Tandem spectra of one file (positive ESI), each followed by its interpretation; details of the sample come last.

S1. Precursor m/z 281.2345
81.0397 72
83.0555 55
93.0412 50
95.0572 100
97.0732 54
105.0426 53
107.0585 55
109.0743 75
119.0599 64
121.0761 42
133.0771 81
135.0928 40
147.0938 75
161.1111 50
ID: By mass alone: 121.0761 C7H9N2+. Formula: undetermined. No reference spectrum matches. tR 360 s.

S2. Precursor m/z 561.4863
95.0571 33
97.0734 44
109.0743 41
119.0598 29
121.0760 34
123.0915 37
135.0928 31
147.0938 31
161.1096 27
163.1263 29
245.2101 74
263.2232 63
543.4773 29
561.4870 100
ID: By mass alone: 123.0915 C7H11N2+, 121.0760 C7H9N2+, 119.0598 C7H7N2+. Formula: undetermined. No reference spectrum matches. tR 363 s.

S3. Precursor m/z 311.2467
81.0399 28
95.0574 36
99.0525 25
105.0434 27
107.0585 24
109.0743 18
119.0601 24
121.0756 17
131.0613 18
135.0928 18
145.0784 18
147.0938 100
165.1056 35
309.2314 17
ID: By mass alone: 121.0756 C7H9N2+, 119.0601 C7H7N2+. Formula: undetermined. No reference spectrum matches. tR 356 s.

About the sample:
Species named by the depositors: Several mushrooms species
Acquired on: impact HD
This injection: material: mushroom fruiting body tissue; extract: methanol; setting: wild collected, mushroom festival, rural
Data set: Mount Pisgah Mushrooms 2019 Samples
Repository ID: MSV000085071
